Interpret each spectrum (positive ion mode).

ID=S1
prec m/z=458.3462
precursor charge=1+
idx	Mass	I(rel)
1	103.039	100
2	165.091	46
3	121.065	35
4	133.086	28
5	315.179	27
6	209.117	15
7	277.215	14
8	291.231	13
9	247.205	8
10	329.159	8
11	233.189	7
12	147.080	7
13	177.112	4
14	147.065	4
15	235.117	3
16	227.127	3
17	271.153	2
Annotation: [M+NH4]+ of C25H44O6; a weak lead is CCCCCCC(C)(C)c1ccc(OCCOCCOCCOCCOCCO)cc1 or something close to it. Likely class: Benzene and substituted derivatives. Estimated probability 0.51. RT 16.8 min.
Annotated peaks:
  103.039: C4H7O3+
  121.065: C8H9O+
  147.080: C10H11O+
  165.091: C10H13O2+
  209.117: C12H17O3+
  233.189: C16H25O+
  247.205: C17H27O+
  315.179: C16H27O6+ (loss of C9H21N)
Ranked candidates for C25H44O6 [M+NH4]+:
  CCCCCCC(C)(C)c1ccc(OCCOCCOCCOCCOCCO)cc1, p=27%
  CCCCCCCCCc1ccc(OCCOCCOCCOCCOCCO)cc1, p=16%
  not listed, p=57%

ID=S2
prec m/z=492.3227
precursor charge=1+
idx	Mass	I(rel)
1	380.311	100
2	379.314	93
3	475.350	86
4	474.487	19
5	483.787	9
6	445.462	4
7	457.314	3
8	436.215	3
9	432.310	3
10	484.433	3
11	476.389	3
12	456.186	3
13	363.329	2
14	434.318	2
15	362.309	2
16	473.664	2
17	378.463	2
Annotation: Best ion formula, uncertain: C28H47NO4P+. This ion alone may not settle the call. RT 16.9 min.

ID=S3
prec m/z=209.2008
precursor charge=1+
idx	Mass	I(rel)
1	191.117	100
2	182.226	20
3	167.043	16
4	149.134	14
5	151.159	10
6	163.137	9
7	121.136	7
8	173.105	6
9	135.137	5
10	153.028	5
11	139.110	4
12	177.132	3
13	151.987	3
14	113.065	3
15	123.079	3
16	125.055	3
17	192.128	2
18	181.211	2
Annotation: Composition C13H25N2+; not identified further. A better scan would help confirm this. Much of the strong signal is not assigned to this ion. RT 16.9 min.

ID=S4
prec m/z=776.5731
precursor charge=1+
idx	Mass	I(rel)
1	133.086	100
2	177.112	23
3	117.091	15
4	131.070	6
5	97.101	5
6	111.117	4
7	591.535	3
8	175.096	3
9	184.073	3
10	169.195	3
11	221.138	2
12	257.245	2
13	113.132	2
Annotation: [M+NH4]+ of C38H78O14; a weak lead is CCCCCCCCCCCCOCCOCCOCCOCCOCCOCCOCCOCCOCCOCCOCCOCCOCCO or something close to it. Likely class: Organooxygen compounds. Estimated probability 0.52. RT 16.9 min.
Annotated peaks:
  97.101: C7H13+
  111.117: C8H15+
  117.091: C6H13O2+
  131.070: C6H11O3+
  133.086: C6H13O3+
  177.112: C8H17O4+
Ranked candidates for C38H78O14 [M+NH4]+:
  CCCCCCCCCCCCOCCOCCOCCOCCOCCOCCOCCOCCOCCOCCOCCOCCOCCO, p=41%
  not listed, p=59%

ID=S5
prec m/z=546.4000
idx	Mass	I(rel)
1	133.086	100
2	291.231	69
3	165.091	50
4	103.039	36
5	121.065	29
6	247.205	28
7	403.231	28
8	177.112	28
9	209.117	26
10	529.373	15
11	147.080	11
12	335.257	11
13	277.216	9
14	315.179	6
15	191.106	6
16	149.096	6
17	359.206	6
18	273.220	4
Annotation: [M+NH4]+ of C29H52O8; a weak lead is CCCCCCCCCc1ccc(OCCOCCOCCOCCOCCOCCOCCO)cc1 or something close to it. Estimated probability 0.51. RT 17.0 min.
Annotated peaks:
  103.039: C4H7O3+
  121.065: C8H9O+
  147.080: C10H11O+
  149.096: C10H13O+
  165.091: C10H13O2+
  191.106: C12H15O2+
  209.117: C12H17O3+
  247.205: C17H27O+
  273.220: C19H29O+
  277.216: C18H29O2+
  291.231: C19H31O2+
  315.179: C16H27O6+
  359.206: C18H31O7+ (loss of C11H25NO)
  403.231: C20H35O8+ (loss of C9H21N)
  529.373: C29H53O8+ (loss of NH3)
Ranked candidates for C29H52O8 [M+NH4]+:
  CCCCCCCCCc1ccc(OCCOCCOCCOCCOCCOCCOCCO)cc1, p=13%
  CCCCCCC(C)(C)c1ccc(OCCOCCOCCOCCOCCOCCOCCO)cc1, p=13%
  not listed, p=74%

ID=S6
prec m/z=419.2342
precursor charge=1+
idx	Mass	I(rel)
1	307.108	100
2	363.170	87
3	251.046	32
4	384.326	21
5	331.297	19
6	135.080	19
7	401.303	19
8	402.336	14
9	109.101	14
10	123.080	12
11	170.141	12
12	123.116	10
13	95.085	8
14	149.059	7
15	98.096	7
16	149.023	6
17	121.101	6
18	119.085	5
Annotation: Best ion formula, uncertain: C24H36O4P+. May be an in-source fragment. Estimated probability 0.64. RT 17.2 min.
Annotated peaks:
  95.085: C7H11+
  109.101: C8H13+
  119.085: C9H11+
  121.101: C9H13+
  123.080: C8H11O+
  123.116: C9H15+
  135.080: C9H11O+
  251.046: C12H12O4P+ (loss of C12H24)
  307.108: C16H20O4P+ (loss of C8H16)
  363.170: C20H28O4P+ (loss of C4H8)

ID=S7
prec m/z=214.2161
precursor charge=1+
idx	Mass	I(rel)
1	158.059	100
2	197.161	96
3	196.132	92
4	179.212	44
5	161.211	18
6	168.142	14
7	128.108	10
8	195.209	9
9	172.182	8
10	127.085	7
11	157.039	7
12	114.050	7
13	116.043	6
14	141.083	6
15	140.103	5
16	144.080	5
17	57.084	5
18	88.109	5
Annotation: Best ion formula, uncertain: C13H28NO+. A better scan would help confirm this. Much of the strong signal is not assigned to this ion. RT 17.2 min.

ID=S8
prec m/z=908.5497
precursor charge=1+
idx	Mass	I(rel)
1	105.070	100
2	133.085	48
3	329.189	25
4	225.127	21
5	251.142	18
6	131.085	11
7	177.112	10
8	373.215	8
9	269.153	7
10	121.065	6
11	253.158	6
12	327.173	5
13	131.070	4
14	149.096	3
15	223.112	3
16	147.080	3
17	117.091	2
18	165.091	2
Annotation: Small ions: 131.085 C10H11+, 105.070 C8H9+. No formula scored well. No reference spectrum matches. RT 17.2 min.

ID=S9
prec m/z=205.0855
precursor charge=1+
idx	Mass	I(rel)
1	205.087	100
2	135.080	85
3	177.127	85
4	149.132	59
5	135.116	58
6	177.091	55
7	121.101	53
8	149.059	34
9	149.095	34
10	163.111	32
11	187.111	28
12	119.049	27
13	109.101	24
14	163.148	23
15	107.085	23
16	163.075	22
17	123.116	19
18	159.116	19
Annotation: Composition C12H13O3+; not identified further. RT 17.4 min.

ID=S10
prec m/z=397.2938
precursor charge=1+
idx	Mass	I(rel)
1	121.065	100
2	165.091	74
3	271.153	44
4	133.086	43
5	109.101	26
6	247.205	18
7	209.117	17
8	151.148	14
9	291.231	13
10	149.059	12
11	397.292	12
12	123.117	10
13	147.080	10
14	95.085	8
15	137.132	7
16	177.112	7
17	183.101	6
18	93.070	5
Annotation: [M+H]+ of C23H40O5; a weak lead is nonoxynol 4, CCCCCCCCCc1ccc(OCCOCCOCCOCCO)cc1 or something close to it. Estimated probability 0.51. RT 17.4 min.
Annotated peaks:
  93.070: C7H9+
  95.085: C7H11+
  109.101: C8H13+
  121.065: C8H9O+
  123.117: C9H15+
  137.132: C10H17+
  147.080: C10H11O+
  149.059: C9H9O2+
  151.148: C11H19+
  165.091: C10H13O2+
  183.101: C10H15O3+
  209.117: C12H17O3+ (loss of C11H24O2)
  247.205: C17H27O+ (loss of C6H14O4)
  271.153: C14H23O5+ (loss of C9H18)
  291.231: C19H31O2+ (loss of C4H10O3)
  397.292: C23H41O5+ precursor
Ranked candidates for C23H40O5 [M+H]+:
  nonoxynol 4, CCCCCCCCCc1ccc(OCCOCCOCCOCCO)cc1, p=5%
  CCCCCCC(C)(C)c1ccc(OCCOCCOCCOCCO)cc1, p=5%
  not listed, p=90%

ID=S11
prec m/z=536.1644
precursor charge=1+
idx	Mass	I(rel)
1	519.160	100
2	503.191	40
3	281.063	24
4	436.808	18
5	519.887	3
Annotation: Reads as siloxane background ion. A better scan would help confirm this. Estimated probability 0.93. RT 17.5 min.

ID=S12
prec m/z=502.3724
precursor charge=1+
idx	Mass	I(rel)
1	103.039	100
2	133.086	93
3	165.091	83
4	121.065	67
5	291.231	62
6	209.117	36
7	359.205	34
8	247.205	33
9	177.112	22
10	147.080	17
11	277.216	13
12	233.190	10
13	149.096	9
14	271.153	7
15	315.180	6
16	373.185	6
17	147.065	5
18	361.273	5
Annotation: [M+NH4]+ of C27H48O7; a weak lead is CCCCCCCCCc1ccc(OCCOCCOCCOCCOCCOCCO)cc1 or something close to it. Estimated probability 0.51. RT 17.5 min.
Annotated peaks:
  103.039: C4H7O3+
  121.065: C8H9O+
  147.065: C6H11O4+
  147.080: C10H11O+
  149.096: C10H13O+
  165.091: C10H13O2+
  209.117: C12H17O3+
  233.190: C16H25O+
  247.205: C17H27O+
  271.153: C14H23O5+
  315.180: C16H27O6+ (loss of C11H25NO)
  359.205: C18H31O7+ (loss of C9H21N)
Ranked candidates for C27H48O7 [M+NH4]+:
  CCCCCCCCCc1ccc(OCCOCCOCCOCCOCCOCCO)cc1, p=12%
  CCCCCCC(C)(C)c1ccc(OCCOCCOCCOCCOCCOCCO)cc1, p=9%
  not listed, p=79%

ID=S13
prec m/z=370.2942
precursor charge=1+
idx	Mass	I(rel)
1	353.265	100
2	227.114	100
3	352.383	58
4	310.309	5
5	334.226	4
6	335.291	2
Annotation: Composition C21H40NO4+; not identified further. A better scan would help confirm this. RT 17.6 min.

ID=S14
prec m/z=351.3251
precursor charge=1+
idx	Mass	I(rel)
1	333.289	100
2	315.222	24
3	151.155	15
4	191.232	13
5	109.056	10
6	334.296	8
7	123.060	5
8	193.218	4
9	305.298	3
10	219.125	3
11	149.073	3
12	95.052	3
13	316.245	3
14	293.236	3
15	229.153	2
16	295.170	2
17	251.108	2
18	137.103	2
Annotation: Best ion formula, uncertain: C23H43O2+. A better scan would help confirm this. Much of the strong signal is not assigned to this ion. RT 17.7 min.

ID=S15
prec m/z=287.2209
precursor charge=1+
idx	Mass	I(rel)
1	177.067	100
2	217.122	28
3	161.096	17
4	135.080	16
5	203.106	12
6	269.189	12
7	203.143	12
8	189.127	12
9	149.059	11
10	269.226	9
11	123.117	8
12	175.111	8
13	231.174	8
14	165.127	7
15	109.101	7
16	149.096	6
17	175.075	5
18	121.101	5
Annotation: Best ion formula, uncertain: C16H31O4+. A better scan would help confirm this. RT 17.8 min.

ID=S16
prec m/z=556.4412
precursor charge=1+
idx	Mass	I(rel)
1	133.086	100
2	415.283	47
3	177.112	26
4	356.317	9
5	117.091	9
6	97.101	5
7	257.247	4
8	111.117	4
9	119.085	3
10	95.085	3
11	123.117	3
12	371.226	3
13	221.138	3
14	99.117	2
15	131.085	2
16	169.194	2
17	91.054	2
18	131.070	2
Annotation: [M+NH4]+ of C28H58O9; probably Octaethylene glycol monododecyl ether, CCCCCCCCCCCCOCCOCCOCCOCCOCCOCCOCCOCCO or a near isomer. Likely class: Organooxygen compounds. Estimated probability 0.70. RT 18.0 min.
Annotated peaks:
  97.101: C7H13+
  117.091: C6H13O2+
  133.086: C6H13O3+
  177.112: C8H17O4+
Ranked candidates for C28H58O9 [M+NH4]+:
  Octaethylene glycol monododecyl ether, CCCCCCCCCCCCOCCOCCOCCOCCOCCOCCOCCOCCO, p=70%
  not listed, p=30%

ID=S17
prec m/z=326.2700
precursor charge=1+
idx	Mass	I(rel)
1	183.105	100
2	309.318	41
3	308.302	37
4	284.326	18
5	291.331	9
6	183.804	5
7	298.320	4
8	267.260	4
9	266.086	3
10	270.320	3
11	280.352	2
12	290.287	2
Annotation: Best ion formula, uncertain: C19H36NO3+. A better scan would help confirm this. Much of the strong signal is not assigned to this ion. RT 18.1 min.

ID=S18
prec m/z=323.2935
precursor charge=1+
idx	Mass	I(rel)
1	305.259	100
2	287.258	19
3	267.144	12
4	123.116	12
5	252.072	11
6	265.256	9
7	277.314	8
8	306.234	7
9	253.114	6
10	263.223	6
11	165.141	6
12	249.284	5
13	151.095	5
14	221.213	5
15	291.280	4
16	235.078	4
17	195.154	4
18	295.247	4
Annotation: Composition C21H39O2+; not identified further. A better scan would help confirm this. Much of the strong signal is not assigned to this ion. RT 18.2 min.

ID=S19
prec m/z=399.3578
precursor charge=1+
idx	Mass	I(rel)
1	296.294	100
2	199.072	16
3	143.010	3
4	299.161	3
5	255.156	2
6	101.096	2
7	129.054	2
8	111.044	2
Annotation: [M+H]+ of C23H46N2O3; probably pendecamaine, CCCCCCCCCCCCCCCC(=O)NCCC[N+](C)(C)CC(=O)[O-] or a near isomer. Estimated probability 0.81. RT 18.2 min.
Annotated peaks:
  296.294: C19H38NO+ (loss of C4H9NO2)
Ranked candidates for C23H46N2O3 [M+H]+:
  pendecamaine, CCCCCCCCCCCCCCCC(=O)NCCC[N+](C)(C)CC(=O)[O-], p=81%
  not listed, p=19%

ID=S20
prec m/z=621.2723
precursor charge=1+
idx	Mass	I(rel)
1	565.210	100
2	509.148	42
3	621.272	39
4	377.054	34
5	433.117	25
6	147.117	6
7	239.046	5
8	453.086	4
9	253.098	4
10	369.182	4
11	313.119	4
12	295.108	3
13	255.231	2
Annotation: Precursor loses C4H8 to 565.210. Small ions: 147.117 C11H15+. Candidate ion formulas, none certain: C26H46NaO15+, score 0.11. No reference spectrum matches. RT 18.2 min.

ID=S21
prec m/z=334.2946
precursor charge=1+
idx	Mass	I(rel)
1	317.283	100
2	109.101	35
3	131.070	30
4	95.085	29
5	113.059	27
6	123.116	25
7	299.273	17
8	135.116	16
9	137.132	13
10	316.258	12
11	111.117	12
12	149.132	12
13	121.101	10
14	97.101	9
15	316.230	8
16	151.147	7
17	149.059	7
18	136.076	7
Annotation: Best ion formula, uncertain: C18H40NO4+. A better scan would help confirm this. Estimated probability 0.77. RT 18.2 min.
Annotated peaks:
  95.085: C7H11+
  97.101: C7H13+
  109.101: C8H13+
  111.117: C8H15+
  113.059: C6H9O2+
  121.101: C9H13+
  123.116: C9H15+
  131.070: C6H11O3+
  135.116: C10H15+ (loss of C8H25NO4)
  137.132: C10H17+ (loss of C8H23NO4)
  149.132: C11H17+ (loss of C7H23NO4)
  151.147: C11H19+ (loss of C7H21NO4)

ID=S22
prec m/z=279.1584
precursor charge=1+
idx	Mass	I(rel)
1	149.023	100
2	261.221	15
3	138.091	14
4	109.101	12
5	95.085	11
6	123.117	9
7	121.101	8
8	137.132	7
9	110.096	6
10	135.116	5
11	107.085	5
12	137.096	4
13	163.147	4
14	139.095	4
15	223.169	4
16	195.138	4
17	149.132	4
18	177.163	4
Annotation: Ion C16H23O4+, likely [M+H]+ of C16H22O4; structure open. Estimated probability 1.00. RT 18.3 min.
Annotated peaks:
  95.085: C7H11+ (loss of C9H12O4)
  107.085: C8H11+ (loss of C8H12O4)
  109.101: C8H13+ (loss of C8H10O4)
  121.101: C9H13+ (loss of C7H10O4)
  123.117: C9H15+ (loss of C7H8O4)
  135.116: C10H15+ (loss of C6H8O4)
  137.096: C9H13O+ (loss of C7H10O3)
  137.132: C10H17+ (loss of C6H6O4)
  149.023: C8H5O3+ (loss of C8H18O)
  163.147: C12H19+ (loss of C4H4O4)
  223.169: C14H23O2+ (loss of C2O2)
Ranked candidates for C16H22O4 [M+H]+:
  Dibutyl phthalate, CCCCOC(=O)c1ccccc1C(=O)OCCCC, p=19%
  Diisobutyl phthalate, CC(C)COC(=O)c1ccccc1C(=O)OCC(C)C, p=9%
  MEHP, CCCCC(CC)COC(=O)c1ccccc1C(=O)O, p=9%
  Octyl hydrogen phthalate, CCCCCCCCOC(=O)c1ccccc1C(=O)O, p=6%
  di-sec-butyl phthalate, CCC(C)OC(=O)c1ccccc1C(=O)OC(C)CC, p=3%
  not listed, p=54%

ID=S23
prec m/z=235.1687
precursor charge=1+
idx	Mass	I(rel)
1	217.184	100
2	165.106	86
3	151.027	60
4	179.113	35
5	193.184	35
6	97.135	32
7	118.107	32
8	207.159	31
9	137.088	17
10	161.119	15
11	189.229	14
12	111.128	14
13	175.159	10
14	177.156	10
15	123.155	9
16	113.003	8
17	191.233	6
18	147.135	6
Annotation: Composition C15H23O2+; not identified further. A better scan would help confirm this. Much of the strong signal is not assigned to this ion. RT 18.3 min.

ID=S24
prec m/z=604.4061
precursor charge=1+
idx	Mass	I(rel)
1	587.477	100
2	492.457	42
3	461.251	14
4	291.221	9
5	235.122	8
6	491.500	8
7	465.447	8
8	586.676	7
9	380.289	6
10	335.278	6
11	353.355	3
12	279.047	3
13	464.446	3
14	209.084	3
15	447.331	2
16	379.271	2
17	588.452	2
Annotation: Best ion formula, uncertain: C31H58NO10+. A better scan would help confirm this. Much of the strong signal is not assigned to this ion. RT 18.3 min.

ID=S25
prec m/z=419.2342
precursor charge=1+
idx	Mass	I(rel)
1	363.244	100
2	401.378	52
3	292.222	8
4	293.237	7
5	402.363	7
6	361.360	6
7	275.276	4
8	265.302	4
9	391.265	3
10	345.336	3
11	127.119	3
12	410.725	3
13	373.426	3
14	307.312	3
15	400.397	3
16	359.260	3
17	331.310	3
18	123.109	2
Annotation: Ion C24H36O4P+, likely [M+H]+ of C24H35O4P; structure open. A better scan would help confirm this. Estimated probability 0.86. RT 18.4 min.

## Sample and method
Organism or sample type: Homo sapiens
MS platform: LTQ Orbitrap Velos
Sample: method: lipidomics LC-MS/MS, HSST3 column, positive mode; material: primary lung fibroblasts; time: 48 h; treatment: icMERS-CoV infection
Dataset: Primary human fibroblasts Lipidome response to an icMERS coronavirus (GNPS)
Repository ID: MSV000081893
